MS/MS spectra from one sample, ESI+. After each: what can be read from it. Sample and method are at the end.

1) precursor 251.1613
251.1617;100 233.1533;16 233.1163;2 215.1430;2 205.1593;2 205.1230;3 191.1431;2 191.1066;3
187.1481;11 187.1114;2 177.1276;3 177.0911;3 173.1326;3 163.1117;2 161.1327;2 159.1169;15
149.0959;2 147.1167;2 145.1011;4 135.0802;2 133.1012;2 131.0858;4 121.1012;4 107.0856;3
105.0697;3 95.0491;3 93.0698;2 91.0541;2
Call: Not annotated. tR 7.1 min.

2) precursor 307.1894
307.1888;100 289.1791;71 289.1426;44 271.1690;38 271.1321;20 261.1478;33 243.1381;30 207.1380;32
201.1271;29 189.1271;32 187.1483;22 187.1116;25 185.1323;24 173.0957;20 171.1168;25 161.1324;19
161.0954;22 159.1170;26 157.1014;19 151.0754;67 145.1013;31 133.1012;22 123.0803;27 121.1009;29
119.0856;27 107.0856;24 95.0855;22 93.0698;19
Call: By mass alone: 171.1168 C13H15+, 159.1170 C12H15+, 145.1013 C11H13+, 123.0803 C8H11O+, 121.1009 C9H13+, 119.0856 C9H11+, 107.0856 C8H11+, 95.0855 C7H11+. tR 6.6 min.

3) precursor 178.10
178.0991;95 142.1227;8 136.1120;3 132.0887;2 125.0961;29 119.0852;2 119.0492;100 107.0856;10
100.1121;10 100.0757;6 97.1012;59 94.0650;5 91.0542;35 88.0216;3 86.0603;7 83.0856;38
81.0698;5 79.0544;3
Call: By mass alone: 142.1227 C8H16NO+, 125.0961 C8H13O+, 107.0856 C8H11+, 100.1121 C6H14N+, 100.0757 C5H10NO+, 97.1012 C7H13+, 86.0603 C4H8NO+, 83.0856 C6H11+. tR 6.7 min.

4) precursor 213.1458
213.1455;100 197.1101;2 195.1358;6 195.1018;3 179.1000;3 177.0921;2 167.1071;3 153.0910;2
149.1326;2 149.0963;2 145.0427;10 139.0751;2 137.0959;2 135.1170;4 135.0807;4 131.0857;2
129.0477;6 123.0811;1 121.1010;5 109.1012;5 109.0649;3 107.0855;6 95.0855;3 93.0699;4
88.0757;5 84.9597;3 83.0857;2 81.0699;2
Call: By mass alone: 167.1071 C10H15O2+, 137.0959 C9H13O+. tR 7.1 min.

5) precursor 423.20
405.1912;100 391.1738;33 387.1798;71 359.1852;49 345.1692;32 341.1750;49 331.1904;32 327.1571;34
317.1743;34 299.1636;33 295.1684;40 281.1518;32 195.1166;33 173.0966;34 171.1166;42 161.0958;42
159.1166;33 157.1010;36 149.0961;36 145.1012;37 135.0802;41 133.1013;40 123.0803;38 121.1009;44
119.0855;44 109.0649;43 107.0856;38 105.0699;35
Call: By mass alone: 171.1166 C13H15+, 145.1012 C11H13+, 133.1013 C10H13+, 123.0803 C8H11O+, 121.1009 C9H13+, 119.0855 C9H11+, 109.0649 C7H9O+, 107.0856 C8H11+. tR 6.7 min.

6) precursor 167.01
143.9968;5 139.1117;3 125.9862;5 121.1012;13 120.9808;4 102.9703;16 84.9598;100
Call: Likely calcium adduct ion: CaC3H8N2O2Na+. Confidence 0.86. tR 6.9 min.

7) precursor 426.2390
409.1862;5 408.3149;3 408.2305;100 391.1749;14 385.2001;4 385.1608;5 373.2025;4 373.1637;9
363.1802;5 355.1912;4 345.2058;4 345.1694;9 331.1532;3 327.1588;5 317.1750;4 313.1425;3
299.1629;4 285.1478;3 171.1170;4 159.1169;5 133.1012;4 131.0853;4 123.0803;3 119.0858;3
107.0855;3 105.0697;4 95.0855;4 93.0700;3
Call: Unknown. tR 6.8 min.

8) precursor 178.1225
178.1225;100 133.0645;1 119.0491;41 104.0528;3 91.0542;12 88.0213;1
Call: By mass alone: 91.0542 C7H7+. Commonly read as 91.0542 (benzyl or tropylium), though other structures fit. tR 7.3 min.

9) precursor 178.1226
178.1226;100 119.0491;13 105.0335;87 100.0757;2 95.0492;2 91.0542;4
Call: No annotation. tR 6.7 min.

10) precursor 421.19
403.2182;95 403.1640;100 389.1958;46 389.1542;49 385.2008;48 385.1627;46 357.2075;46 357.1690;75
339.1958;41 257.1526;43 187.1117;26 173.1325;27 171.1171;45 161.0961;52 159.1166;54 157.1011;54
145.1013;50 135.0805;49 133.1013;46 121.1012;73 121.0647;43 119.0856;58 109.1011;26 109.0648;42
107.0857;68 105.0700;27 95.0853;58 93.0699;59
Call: By mass alone: 159.1166 C12H15+, 157.1011 C12H13+, 145.1013 C11H13+, 121.1012 C9H13+, 119.0856 C9H11+, 107.0857 C8H11+, 95.0853 C7H11+, 93.0699 C7H9+. tR 7.0 min.

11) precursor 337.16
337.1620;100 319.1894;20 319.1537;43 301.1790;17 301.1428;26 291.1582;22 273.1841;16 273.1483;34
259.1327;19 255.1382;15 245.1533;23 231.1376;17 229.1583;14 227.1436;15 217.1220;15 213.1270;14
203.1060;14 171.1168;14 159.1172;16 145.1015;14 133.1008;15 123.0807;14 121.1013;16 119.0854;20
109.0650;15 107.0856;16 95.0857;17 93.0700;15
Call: Likely calcium adduct ion: CaC13H31NO4S+. Confidence 0.57. tR 6.7 min.

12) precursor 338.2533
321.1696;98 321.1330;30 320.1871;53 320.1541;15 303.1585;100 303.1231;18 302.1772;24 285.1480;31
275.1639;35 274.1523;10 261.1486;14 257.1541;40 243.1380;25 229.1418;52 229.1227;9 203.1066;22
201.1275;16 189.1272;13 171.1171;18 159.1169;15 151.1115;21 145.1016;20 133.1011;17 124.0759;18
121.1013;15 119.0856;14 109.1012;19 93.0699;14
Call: By mass alone: 133.1011 C10H13+, 124.0759 C7H10NO+, 121.1013 C9H13+, 119.0856 C9H11+, 109.1012 C8H13+, 93.0699 C7H9+. tR 6.7 min.

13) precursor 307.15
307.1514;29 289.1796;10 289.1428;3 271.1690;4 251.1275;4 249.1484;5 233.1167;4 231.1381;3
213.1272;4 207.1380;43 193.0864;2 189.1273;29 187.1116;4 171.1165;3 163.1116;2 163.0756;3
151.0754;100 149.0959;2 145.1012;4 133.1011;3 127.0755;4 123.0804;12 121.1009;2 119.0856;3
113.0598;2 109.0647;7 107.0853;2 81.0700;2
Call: By mass alone: 123.0804 C8H11O+, 109.0647 C7H9O+. tR 7.2 min.

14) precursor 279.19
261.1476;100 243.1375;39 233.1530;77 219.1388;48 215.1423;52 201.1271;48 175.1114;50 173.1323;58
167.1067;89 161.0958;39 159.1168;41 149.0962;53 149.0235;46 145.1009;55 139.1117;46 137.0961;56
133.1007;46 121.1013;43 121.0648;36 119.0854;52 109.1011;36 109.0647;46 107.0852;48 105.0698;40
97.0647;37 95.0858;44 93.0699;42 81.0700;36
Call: By mass alone: 173.1323 C13H17+, 145.1009 C11H13+, 133.1007 C10H13+, 121.1013 C9H13+, 119.0854 C9H11+, 107.0852 C8H11+, 95.0858 C7H11+, 93.0699 C7H9+. tR 7.0 min.

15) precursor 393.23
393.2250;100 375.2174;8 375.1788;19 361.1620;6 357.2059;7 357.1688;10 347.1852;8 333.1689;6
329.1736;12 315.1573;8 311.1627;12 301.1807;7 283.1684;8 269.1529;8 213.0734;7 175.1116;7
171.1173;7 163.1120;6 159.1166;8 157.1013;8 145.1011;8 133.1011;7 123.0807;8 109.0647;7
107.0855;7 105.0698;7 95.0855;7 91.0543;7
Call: By mass alone: 159.1166 C12H15+, 157.1013 C12H13+, 145.1011 C11H13+, 123.0807 C8H11O+, 109.0647 C7H9O+, 107.0855 C8H11+, 105.0698 C8H9+, 95.0855 C7H11+. tR 7.0 min.

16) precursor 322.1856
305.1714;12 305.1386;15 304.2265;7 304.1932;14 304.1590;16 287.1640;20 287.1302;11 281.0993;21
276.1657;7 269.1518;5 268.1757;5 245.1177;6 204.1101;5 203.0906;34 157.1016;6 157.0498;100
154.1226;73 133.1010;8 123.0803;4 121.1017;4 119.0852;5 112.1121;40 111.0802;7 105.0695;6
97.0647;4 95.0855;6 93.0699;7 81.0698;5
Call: By mass alone: 157.1016 C12H13+, 154.1226 C9H16NO+, 112.1121 C7H14N+, 111.0802 C7H11O+, 105.0695 C8H9+, 95.0855 C7H11+, 93.0699 C7H9+. tR 6.9 min.

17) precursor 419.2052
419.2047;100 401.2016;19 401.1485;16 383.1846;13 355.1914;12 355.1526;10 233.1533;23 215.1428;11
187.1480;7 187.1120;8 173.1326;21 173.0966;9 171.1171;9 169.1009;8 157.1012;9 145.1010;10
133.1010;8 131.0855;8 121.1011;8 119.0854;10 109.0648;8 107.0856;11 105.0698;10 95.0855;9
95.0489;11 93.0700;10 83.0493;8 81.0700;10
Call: By mass alone: 173.1326 C13H17+, 145.1010 C11H13+, 119.0854 C9H11+, 107.0856 C8H11+, 105.0698 C8H9+, 95.0489 C6H7O+, 93.0700 C7H9+, 81.0700 C6H9+. tR 6.8 min.

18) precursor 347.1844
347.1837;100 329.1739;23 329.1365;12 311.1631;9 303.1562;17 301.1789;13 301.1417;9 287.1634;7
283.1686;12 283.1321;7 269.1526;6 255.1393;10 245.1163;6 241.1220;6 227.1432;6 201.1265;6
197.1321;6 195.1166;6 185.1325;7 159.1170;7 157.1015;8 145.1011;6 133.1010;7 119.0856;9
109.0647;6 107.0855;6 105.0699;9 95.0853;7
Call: By mass alone: 159.1170 C12H15+, 157.1015 C12H13+, 145.1011 C11H13+, 133.1010 C10H13+, 119.0856 C9H11+, 107.0855 C8H11+, 105.0699 C8H9+, 95.0853 C7H11+. tR 6.7 min.

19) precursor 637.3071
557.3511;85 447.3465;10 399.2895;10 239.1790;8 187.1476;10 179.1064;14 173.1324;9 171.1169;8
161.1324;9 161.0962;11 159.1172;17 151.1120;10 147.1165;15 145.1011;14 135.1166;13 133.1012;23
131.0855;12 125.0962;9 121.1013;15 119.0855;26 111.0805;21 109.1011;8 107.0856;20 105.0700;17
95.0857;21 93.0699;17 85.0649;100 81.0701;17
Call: By mass alone: 159.1172 C12H15+, 133.1012 C10H13+, 119.0855 C9H11+, 111.0805 C7H11O+, 107.0856 C8H11+, 95.0857 C7H11+, 85.0649 C5H9O+, 81.0701 C6H9+. tR 6.6 min.

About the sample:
Source given for the study: environmental samples
MS platform: Q Exactive
Extract: PPL solid phase extraction
Setting: coral reef
Material: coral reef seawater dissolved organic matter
Project: Coral Reef DOM - HRAMP
MassIVE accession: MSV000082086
